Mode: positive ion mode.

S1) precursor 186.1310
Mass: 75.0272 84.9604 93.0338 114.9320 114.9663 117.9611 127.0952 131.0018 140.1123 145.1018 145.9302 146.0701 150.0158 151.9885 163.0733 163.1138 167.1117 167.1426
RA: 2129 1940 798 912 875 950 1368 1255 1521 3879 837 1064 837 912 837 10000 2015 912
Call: No annotation. RT = 3.1 min

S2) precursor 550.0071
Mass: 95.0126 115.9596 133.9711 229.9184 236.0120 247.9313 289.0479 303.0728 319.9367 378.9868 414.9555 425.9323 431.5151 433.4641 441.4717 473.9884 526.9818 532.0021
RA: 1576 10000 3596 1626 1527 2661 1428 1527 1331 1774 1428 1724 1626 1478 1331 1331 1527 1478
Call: By mass alone: 95.0126 C5H3O2+. RT = 2.9 min

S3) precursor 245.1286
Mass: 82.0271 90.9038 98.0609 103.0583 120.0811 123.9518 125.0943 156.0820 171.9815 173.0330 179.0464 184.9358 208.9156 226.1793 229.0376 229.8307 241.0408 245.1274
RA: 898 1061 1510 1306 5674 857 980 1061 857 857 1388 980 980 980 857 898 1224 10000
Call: Ion C14H17N2O2+, likely [M+H]+ of C14H16N2O2; structure open. RT = 2.4 min

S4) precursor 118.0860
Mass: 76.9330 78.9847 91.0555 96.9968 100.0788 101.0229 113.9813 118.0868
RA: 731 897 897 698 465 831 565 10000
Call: Ion formula probably C5H12NO2+. RT = 2.5 min

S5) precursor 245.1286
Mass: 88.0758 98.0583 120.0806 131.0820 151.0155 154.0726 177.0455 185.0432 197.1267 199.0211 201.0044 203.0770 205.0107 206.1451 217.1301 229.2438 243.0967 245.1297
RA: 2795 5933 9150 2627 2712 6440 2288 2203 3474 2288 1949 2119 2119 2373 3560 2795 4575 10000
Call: Ion C14H17N2O2+, likely [M+H]+ of C14H16N2O2; structure open. RT = 3.0 min

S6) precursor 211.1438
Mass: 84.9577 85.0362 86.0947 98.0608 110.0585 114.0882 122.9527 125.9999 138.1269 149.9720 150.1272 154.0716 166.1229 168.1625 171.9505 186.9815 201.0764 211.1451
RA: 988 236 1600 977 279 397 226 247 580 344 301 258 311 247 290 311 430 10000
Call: Ion C11H19N2O2+, likely [M+H]+ of C11H18N2O2; structure open. RT = 2.4 min

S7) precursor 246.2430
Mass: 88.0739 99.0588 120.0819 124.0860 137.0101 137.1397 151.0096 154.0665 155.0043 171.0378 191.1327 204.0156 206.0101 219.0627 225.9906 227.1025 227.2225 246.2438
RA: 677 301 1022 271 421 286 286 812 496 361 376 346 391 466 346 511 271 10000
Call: Ion formula probably C14H32NO2+. RT = 3.0 min

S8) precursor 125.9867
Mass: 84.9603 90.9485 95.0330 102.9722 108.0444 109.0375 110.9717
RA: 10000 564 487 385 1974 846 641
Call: Likely calcium adduct ion: CaC3H4NO2+. Confidence 0.65. RT = 2.9 min

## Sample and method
Source given for the study: Homo sapiens
Acquired on: maXis
Medium: reinforced clostridial medium
Material: culture supernatant
Extract: SPE, 100% methanol elution
Method: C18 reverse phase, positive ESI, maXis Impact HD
Setting: aerobic
Strain: Escherichia coli MS 196-1
Dataset: HMP cultures full set
Tags: bacteria, cultures, gut
